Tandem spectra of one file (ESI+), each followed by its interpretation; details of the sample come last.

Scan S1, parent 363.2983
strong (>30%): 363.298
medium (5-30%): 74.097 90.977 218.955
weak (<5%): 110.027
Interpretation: Composition C20H40N2NaO2+; not identified further. This ion alone may not settle the call. It comes off at 421 s.

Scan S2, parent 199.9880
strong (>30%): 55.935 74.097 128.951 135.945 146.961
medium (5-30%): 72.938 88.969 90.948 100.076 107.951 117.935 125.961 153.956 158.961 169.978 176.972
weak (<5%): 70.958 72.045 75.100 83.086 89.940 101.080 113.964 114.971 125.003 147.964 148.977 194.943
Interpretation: Reads as inorganic or metal-containing ion. It comes off at 423 s.

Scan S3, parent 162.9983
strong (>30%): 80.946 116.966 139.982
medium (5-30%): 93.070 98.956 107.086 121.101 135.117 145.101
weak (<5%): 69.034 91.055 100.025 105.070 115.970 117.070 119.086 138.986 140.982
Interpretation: Reads as inorganic or metal-containing ion. A better scan would help confirm this. It comes off at 424 s.

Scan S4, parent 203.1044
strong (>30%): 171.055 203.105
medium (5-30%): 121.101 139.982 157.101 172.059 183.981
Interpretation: Composition C11H16NaO2+; not identified further. This ion alone may not settle the call. It comes off at 424 s.

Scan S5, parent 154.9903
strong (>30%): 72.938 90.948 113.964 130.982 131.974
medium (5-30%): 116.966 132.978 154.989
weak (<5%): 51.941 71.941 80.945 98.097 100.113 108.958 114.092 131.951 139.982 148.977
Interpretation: Reads as inorganic or metal-containing ion. It comes off at 425 s.

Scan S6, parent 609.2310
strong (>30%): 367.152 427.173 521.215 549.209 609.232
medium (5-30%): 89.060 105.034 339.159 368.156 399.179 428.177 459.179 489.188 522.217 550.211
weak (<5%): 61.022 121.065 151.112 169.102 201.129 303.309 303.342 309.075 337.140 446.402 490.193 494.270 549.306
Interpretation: [M+Na]+ of C31H38O11; best candidate, uncertain: Baccatin III, CC(=O)OC1C(=O)C2(C)C(O)CC3OCC3(OC(C)=O)C2C(OC(=O)c2ccccc2)C2(O)CC(O)C(C)=C1C2(C)C. Class: Prenol lipids. It comes off at 425 s.
Peak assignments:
  89.060 C4H9O2+
  105.034 C7H5O+
  151.112 C10H15O+
  367.152 C20H24NaO5+
  399.179 C21H28NaO6+
  427.173 C22H28NaO7+ loss of C9H10O4
  459.179 C26H28NaO6+ loss of C5H10O5
  489.188 C27H30NaO7+ loss of C4H8O4
  521.215 C28H34NaO8+ loss of C3H4O3
  549.209 C29H34NaO9+ loss of C2H4O2
  609.232 precursor
Ranked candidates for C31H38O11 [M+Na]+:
  60% Baccatin III, CC(=O)OC1C(=O)C2(C)C(O)CC3OCC3(OC(C)=O)C2C(OC(=O)c2ccccc2)C2(O)CC(O)C(C)=C1C2(C)C
  12% CC(=O)OC1CC2(O)C(OC(=O)c3ccccc3)C3C4(OC(C)=O)COC4CC(O)C3(C)C(=O)C(O)C(=C1C)C2(C)C
  7% CC(=O)OC12COC1CC(O)C1(C)C(=O)C(O)C3=C(C)C(O)CC(OC(C)=O)(C(OC(=O)c4ccccc4)C21)C3(C)C
  21% none of these

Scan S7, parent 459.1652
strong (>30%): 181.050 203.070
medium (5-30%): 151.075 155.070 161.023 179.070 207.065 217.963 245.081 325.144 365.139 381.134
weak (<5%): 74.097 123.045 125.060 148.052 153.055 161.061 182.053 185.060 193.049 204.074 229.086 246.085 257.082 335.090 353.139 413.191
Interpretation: Ion formula probably C24H27O9+. It comes off at 426 s.
Peak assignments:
  123.045 C7H7O2+
  125.060 C7H9O2+
  151.075 C9H11O2+
  155.070 C8H11O3+
  161.023 C9H5O3+
  179.070 C10H11O3+
  181.050 C9H9O4+
  185.060 C12H9O2+
  203.070 C12H11O3+
  207.065 C11H11O4+
  245.081 C14H13O4+
  325.144 C20H21O4+ loss of C4H6O5
  353.139 C21H21O5+ loss of C3H6O4
  365.139 C22H21O5+ loss of C2H6O4
  381.134 C22H21O6+ loss of C2H6O3

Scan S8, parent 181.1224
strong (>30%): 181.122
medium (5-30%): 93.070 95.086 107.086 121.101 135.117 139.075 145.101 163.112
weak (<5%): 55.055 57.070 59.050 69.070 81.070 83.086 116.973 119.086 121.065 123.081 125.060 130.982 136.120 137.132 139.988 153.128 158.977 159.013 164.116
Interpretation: [M+H]+ of C11H16O2, probably Dihydroactinidiolide, CC1(C)CCCC2(C)OC(=O)C=C12. Class: Benzofurans. It comes off at 427 s.
Peak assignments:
  55.055 C4H7+ loss of C7H10O2
  57.070 C4H9+ loss of C7H8O2
  59.050 C3H7O+ loss of C8H10O
  69.070 C5H9+ loss of C6H8O2
  81.070 C6H9+ loss of C5H8O2
  83.086 C6H11+ loss of C5H6O2
  93.070 C7H9+ loss of C4H8O2
  95.086 C7H11+ loss of C4H6O2
  107.086 C8H11+ loss of C3H6O2
  119.086 C9H11+ loss of C2H6O2
  121.065 C8H9O+ loss of C3H8O
  121.101 C9H13+ loss of C2H4O2
  123.081 C8H11O+ loss of C3H6O
  125.060 C7H9O2+ loss of C4H8
  135.117 C10H15+ loss of CH2O2
  137.132 C10H17+ loss of CO2
  139.075 C8H11O2+ loss of C3H6
  145.101 C11H13+ loss of 2 H2O
  153.128 C10H17O+ loss of CO
  163.112 C11H15O+ loss of H2O
  181.122 precursor
Ranked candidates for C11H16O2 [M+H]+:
  82% Dihydroactinidiolide, CC1(C)CCCC2(C)OC(=O)C=C12
  18% none of these

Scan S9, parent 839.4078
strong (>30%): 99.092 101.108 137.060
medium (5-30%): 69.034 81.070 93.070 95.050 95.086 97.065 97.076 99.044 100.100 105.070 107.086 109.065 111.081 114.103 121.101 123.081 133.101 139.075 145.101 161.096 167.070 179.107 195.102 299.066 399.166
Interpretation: Tentatively COC1C=COC2(C)Oc3c(C)c(O)c4c(O)c(c(C=NN5CCN(C)CC5)c(O)c4c3C2=O)NC(=O)C(C)=CC2OC2C(C)C(O)C(C)C(O)C(C)C(OC(C)=O)C1C or a related isomer (C43H58N4O13, [M+H]+). Class: Naphthofurans. It comes off at 427 s.
Peak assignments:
  69.034 C4H5O+
  81.070 C6H9+
  93.070 C7H9+
  95.050 C6H7O+
  95.086 C7H11+
  97.065 C6H9O+
  97.076 C5H9N2+
  99.044 C5H7O2+
  99.092 C5H11N2+
  101.108 C5H13N2+
  105.070 C8H9+
  107.086 C8H11+
  109.065 C7H9O+
  111.081 C7H11O+
  114.103 C5H12N3+
  121.101 C9H13+
  123.081 C8H11O+
  133.101 C10H13+
  137.060 C8H9O2+
  139.075 C8H11O2+
  145.101 C11H13+
  161.096 C11H13O+
  167.070 C9H11O3+
  179.107 C11H15O2+
  195.102 C11H15O3+
  299.066 C15H11N2O5+
Ranked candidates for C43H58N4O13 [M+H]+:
  15% COC1C=COC2(C)Oc3c(C)c(O)c4c(O)c(c(C=NN5CCN(C)CC5)c(O)c4c3C2=O)NC(=O)C(C)=CC=CC(C)(O)C(O)C(C)C(O)C(C)C(OC(C)=O)C1C
  8% COC1C=COC2(C)Oc3c(C)c(O)c4c(O)c(c(C=NN5CCN(C)CC5)c(O)c4c3C2=O)NC(=O)C(C)=CC=CC(CO)C(O)C(C)C(O)C(C)C(OC(C)=O)C1C
  5% COC1C=COC2(C)Oc3c(C)c(O)c4c(O)c(c(C=NN5CCN(C)CC5)c(O)c4c3C2=O)NC(=O)C(C)=CC2OC2C(C)C(O)C(C)C(O)C(C)C(OC(C)=O)C1C
  72% none of these

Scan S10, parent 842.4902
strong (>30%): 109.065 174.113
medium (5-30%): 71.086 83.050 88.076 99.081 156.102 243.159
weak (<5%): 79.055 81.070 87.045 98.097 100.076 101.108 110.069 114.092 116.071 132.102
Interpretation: Tentatively CCCCCC(=O)OC1C(C)OC(OC2C(C)OC(OC3C(CC=O)CC(C)C(O)C=CC=CCC(C)OC(=O)CC(OC(C)=O)C3OC)C(O)C2N(C)C)CC1(C)O or a related isomer (C43H71NO15, [M+H]+). Class: Carboxylic acids and derivatives. It comes off at 428 s.
Peak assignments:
  71.086 C5H11+
  83.050 C5H7O+
  88.076 C4H10NO+
  98.097 C6H12N+
  99.081 C6H11O+
  109.065 C7H9O+
  116.071 C5H10NO2+
  156.102 C8H14NO2+
  174.113 C8H16NO3+
  243.159 C13H23O4+
Ranked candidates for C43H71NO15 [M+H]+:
  16% CCCCCC(=O)OC1C(C)OC(OC2C(C)OC(OC3C(CC=O)CC(C)C(O)C=CC=CCC(C)OC(=O)CC(OC(C)=O)C3OC)C(O)C2N(C)C)CC1(C)O
  10% COC1C(OC(C)=O)CC(=O)OC(C)CC=CC=CC(O)C(C)CC(CC=O)C1OC1OC(C)C(OC2CC(C)(O)C(OC(=O)CCC(C)C)C(C)O2)C(N(C)C)C1O
  3% CCC(=O)OC1CC(=O)OC(C)CC=CC=CC(O)C(C)CC(CC=O)C(OC2OC(C)C(OC3CC(C)(O)C(OC(=O)CC(C)C)C(C)O3)C(N(C)C)C2O)C1OC
  71% none of these

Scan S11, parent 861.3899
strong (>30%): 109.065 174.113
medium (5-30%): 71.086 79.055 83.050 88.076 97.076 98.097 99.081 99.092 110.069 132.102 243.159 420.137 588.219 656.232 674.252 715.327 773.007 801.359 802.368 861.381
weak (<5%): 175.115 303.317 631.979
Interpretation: Tentatively COC1C=COC2(C)Oc3c(C)c(O)c4c(O)c(c(C=NN5CCN(C)CC5)c(O)c4c3C2=O)NC(=O)C(C)=CC2OC2C(C)C(O)C(C)C(O)C(C)C(OC(C)=O)C1C or a related isomer (C43H58N4O13, [M+Na]+). Class: Naphthofurans. This ion alone may not settle the call. It comes off at 429 s.
Peak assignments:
  71.086 C5H11+
  79.055 C6H7+
  83.050 C5H7O+
  88.076 C4H10NO+
  97.076 C5H9N2+
  98.097 C6H12N+
  99.081 C6H11O+
  99.092 C5H11N2+
  109.065 C7H9O+
  132.102 C6H14NO2+
  174.113 C8H16NO3+
  588.219 C28H34N3O11+
  656.232 C31H39NNaO13+
  801.359 C42H54N2NaO12+ loss of CH4N2O
  861.381 precursor

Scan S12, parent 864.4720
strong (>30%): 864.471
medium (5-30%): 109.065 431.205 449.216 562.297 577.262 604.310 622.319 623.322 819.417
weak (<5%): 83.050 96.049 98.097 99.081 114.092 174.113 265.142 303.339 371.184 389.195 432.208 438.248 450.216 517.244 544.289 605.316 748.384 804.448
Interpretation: Tentatively CCCCCC(=O)OC1C(C)OC(OC2C(C)OC(OC3C(CC=O)CC(C)C(O)C=CC=CCC(C)OC(=O)CC(OC(C)=O)C3OC)C(O)C2N(C)C)CC1(C)O or a related isomer (C43H71NO15, [M+Na]+). Class: Carboxylic acids and derivatives. It comes off at 430 s.
Peak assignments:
  83.050 C5H7O+
  98.097 C6H12N+
  99.081 C6H11O+
  109.065 C7H9O+
  114.092 C6H12NO+
  174.113 C8H16NO3+
  265.142 C13H22NaO4+
  371.184 C20H28NaO5+
  389.195 C20H30NaO6+
  431.205 C22H32NaO7+
  449.216 C22H34NaO8+
  517.244 C28H37O9+
  544.289 C28H43NNaO8+
  577.262 C28H42NaO11+
  604.310 C30H47NNaO10+
  622.319 C30H49NNaO11+
  819.417 C41H64NaO15+ loss of C2H7N
  864.471 precursor
Ranked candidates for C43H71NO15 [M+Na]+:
  14% COC1C(OC(C)=O)CC(=O)OC(C)CC=CC=CC(O)C(C)CC(CC=O)C1OC1OC(C)C(OC2CC(C)(O)C(OC(=O)CCC(C)C)C(C)O2)C(N(C)C)C1O
  13% CCCCCC(=O)OC1C(C)OC(OC2C(C)OC(OC3C(CC=O)CC(C)C(O)C=CC=CCC(C)OC(=O)CC(OC(C)=O)C3OC)C(O)C2N(C)C)CC1(C)O
  10% COC1C(OC(C)=O)CC(=O)OC(C)CC=CC=CC(O)C(C)CC(CC=O)C1OC1OC(C)C(OC2CC(C)(OC)C(OC(=O)CC(C)C)C(C)O2)C(N(C)C)C1O
  63% none of these

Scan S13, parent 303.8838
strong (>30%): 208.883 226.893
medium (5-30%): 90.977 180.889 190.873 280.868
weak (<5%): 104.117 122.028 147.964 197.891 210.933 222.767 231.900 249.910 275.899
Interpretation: Reads as inorganic or metal-containing ion. It comes off at 431 s.

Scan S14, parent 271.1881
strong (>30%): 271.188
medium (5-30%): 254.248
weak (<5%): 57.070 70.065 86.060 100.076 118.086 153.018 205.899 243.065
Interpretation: Composition C13H28NaO4+; not identified further. This ion alone may not settle the call. It comes off at 432 s.

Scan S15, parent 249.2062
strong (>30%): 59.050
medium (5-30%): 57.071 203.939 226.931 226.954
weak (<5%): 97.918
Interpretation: Ion formula probably C13H29O4+. Class: Organooxygen compounds. It comes off at 432 s.
Peak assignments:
  57.071 C4H9+ loss of C9H20O4
  59.050 C3H7O+ loss of C10H22O3
Ranked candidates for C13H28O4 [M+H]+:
  8% Tripropylene glycol butyl ether, CCCCOC(CC)OC(C)COC(O)CC
  7% Tri(propylene glycol) butyl ether, CCCCOCC(C)OCC(C)OCC(C)O
  5% 3-[3-(3-butoxypropoxy)propoxy]propan-1-ol, CCCCOCCCOCCCOCCCO
  5% 2-[2-(2-butoxypropoxy)propoxy]propan-1-ol, CCCCOC(C)COC(C)COC(C)CO
  75% none of these

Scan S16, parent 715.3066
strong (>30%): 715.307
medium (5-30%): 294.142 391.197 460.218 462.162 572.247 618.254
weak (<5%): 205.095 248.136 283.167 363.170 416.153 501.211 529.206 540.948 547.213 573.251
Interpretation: C35H44N6NaO9+; most likely C35H44N6O9 as [M+Na]+. No structure assigned. Class: Peptidomimetics. It comes off at 435 s.
Peak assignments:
  205.095 C9H14N2NaO2+
  248.136 C8H18N5O4+
  294.142 C12H21N3NaO4+
  391.197 C18H31O9+
  416.153 C16H24N4O9+•
  460.218 C20H31N5NaO6+
  547.213 C22H32N6NaO9+ loss of C13H12
  572.247 C29H35N5NaO6+ loss of C6H9NO3
  618.254 C30H37N5NaO8+ loss of C5H7NO
  715.307 precursor

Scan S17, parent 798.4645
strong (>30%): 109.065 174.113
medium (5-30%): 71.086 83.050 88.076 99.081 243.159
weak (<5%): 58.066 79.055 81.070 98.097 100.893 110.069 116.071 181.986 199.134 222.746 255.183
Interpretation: Tentatively CCC(=O)OC1CC(=O)OC(C)CC=CC=CC(O)C(C)CC(CC=O)C(OC2OC(C)C(OC3CC(C)(O)C(OC(=O)CC)C(C)O3)C(N(C)C)C2O)C1C or a related isomer (C41H67NO14, [M+H]+). It comes off at 438 s.
Peak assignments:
  71.086 C5H11+
  83.050 C5H7O+
  88.076 C4H10NO+
  99.081 C6H11O+
  109.065 C7H9O+
  174.113 C8H16NO3+
  243.159 C13H23O4+

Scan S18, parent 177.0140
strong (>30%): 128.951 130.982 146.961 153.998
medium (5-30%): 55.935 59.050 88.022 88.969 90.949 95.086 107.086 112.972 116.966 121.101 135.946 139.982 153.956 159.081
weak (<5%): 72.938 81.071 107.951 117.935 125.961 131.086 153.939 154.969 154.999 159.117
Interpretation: Reads as inorganic or metal-containing ion. A better scan would help confirm this. It comes off at 438 s.

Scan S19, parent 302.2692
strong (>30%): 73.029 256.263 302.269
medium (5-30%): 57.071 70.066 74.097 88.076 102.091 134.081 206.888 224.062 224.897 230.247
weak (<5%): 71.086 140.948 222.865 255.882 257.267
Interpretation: C17H36NO3+; most likely C17H35NO3 as [M+H]+. No structure assigned. It comes off at 440 s.
Peak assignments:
  57.071 C4H9+
  70.066 C4H8N+
  71.086 C5H11+
  73.029 C3H5O2+
  74.097 C4H12N+
  88.076 C4H10NO+
  102.091 C5H12NO+
  134.081 C5H12NO3+ loss of C12H24
  230.247 C14H32NO+ loss of C3H4O2
  256.263 C16H34NO+ loss of CH2O2
  302.269 precursor

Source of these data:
Acquired on: Q Exactive HF
Preparation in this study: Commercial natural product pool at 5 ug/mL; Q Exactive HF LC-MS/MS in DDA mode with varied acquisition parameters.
Dose: 5 ug/mL
Method: DDA, isolation window setting 2
Material: commercial natural products pool
Title: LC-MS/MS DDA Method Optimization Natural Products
Keywords: Natural compounds, Parameters, DDA
Repository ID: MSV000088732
